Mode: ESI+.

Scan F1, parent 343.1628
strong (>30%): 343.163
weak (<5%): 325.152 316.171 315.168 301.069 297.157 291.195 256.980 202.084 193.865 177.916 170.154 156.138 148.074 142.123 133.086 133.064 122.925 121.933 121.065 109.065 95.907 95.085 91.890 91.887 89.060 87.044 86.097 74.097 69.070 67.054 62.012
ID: Losses from the precursor: H2O to 325.152, CO to 315.168, CH2O2 to 297.157. Ion formula probably C17H24N2NaO4+. (p = 0.69). Observed at 3.3 min.

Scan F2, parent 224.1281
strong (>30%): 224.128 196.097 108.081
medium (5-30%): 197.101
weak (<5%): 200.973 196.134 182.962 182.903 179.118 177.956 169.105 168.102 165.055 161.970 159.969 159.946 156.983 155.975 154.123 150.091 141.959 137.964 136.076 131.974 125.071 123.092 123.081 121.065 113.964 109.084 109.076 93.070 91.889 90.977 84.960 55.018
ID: Losses from the precursor: C2H4 to 196.097. Ion formula probably C12H18NO3+. (p = 0.62). Observed at 3.3 min.

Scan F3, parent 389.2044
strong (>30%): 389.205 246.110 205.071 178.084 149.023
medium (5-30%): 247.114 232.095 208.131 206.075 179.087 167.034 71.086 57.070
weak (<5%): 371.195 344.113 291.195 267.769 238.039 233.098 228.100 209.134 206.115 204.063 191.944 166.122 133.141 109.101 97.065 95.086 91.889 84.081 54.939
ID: Ion formula probably C19H30N2NaO5+. (p = 0.51). Observed at 3.3 min.

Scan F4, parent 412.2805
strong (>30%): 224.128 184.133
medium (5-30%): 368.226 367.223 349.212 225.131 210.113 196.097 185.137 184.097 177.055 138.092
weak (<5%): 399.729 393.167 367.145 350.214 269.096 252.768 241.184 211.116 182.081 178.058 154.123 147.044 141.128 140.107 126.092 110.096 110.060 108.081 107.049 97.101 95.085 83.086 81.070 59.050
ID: Losses from the precursor: C2H7N to 367.223. Likely formula C21H34N2O5 ([M+NH4]+, ion C21H38N3O5+). (p = 0.81). Observed at 3.3 min.

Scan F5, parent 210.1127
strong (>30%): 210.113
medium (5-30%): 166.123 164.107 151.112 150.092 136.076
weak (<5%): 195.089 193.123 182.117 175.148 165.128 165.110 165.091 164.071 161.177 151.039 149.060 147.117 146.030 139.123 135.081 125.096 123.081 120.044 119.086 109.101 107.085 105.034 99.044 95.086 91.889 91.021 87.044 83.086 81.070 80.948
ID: Losses from the precursor: CO2 to 166.123, CH2O2 to 164.107, C3H9N to 151.039, C2H4O2 to 150.092. Likely formula C11H15NO3 ([M+H]+, ion C11H16NO3+). (p = 0.84). Observed at 3.4 min.

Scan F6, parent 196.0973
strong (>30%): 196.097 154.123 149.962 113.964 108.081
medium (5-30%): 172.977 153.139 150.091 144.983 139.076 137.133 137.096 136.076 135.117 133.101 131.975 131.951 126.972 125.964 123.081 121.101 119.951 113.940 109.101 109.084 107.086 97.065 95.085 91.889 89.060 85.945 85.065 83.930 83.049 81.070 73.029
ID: Losses from the precursor: CH2O2 to 150.091, C2H4O2 to 136.076. Ion formula probably C10H14NO3+. A better scan would help confirm this. Observed at 3.4 min.

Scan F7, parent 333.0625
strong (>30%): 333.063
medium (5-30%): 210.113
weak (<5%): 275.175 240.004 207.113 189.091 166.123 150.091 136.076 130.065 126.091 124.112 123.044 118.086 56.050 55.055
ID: Ion formula probably C12H14N4NaO4S+. Observed at 3.4 min.

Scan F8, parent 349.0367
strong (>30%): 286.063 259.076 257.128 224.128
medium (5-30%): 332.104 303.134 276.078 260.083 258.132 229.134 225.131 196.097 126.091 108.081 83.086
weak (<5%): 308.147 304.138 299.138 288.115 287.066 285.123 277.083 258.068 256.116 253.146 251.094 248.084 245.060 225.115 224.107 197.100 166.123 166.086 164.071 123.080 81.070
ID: Composition C12H14KN4O4S+; not identified further. This ion alone may not settle the call. Much of the strong signal is not assigned to this ion. Observed at 3.4 min.

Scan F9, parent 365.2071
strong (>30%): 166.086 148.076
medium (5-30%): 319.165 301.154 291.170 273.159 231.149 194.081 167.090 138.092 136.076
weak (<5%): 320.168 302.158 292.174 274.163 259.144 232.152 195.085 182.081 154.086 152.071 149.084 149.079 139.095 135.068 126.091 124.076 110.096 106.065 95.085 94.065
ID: Ion formula probably C19H29N2O5+. (p = 0.75). Observed at 3.4 min.

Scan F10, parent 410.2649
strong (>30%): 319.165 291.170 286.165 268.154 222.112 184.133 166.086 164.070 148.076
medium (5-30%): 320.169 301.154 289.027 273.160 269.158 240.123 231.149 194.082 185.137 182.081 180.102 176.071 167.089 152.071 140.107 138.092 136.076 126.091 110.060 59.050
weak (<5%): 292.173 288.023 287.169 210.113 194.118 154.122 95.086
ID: Ion formula probably C21H36N3O5+. (p = 0.76). Observed at 3.4 min.

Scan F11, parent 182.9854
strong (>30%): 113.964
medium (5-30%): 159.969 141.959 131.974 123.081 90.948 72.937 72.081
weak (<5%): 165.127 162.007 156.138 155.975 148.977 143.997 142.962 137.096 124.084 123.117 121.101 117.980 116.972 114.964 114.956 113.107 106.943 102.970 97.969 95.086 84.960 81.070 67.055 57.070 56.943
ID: Reads as inorganic or metal-containing ion. (p = 0.80). Observed at 3.5 min.

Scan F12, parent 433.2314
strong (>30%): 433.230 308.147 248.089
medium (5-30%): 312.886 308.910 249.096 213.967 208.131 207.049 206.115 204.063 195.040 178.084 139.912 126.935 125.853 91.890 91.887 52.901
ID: Likely formula C21H34N2O6 ([M+Na]+, ion C21H34N2NaO6+). (p = 0.71). Observed at 3.5 min.

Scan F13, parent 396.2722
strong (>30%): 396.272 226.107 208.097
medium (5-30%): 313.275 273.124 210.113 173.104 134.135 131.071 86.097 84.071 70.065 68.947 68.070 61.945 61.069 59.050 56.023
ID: Composition C20H39NNaO5+; not identified further. This ion alone may not settle the call. Observed at 3.5 min.

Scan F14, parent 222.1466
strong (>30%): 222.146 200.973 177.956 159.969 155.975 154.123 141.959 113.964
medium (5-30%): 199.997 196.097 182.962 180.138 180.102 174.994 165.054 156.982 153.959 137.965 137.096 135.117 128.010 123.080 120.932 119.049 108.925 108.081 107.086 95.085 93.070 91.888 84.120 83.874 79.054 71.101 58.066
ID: Reads as inorganic or metal-containing ion. A better scan would help confirm this. (p = 0.78). Observed at 3.5 min.

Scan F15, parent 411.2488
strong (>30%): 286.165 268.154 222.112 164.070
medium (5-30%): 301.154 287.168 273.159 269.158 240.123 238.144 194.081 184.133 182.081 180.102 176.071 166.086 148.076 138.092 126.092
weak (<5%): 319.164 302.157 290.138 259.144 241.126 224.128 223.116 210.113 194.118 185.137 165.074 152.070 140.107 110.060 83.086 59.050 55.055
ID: Ion formula probably C21H35N2O6+. (p = 0.59). Observed at 3.5 min.

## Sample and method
Species: Homo sapiens
MS platform: Q Exactive
Clinical group: schizophrenia
Method: positive mode, Q Exactive
Material: stool
Data set: Schizophrenia and aging study
Keywords: Metabolomics, Stool, LC/MS
MassIVE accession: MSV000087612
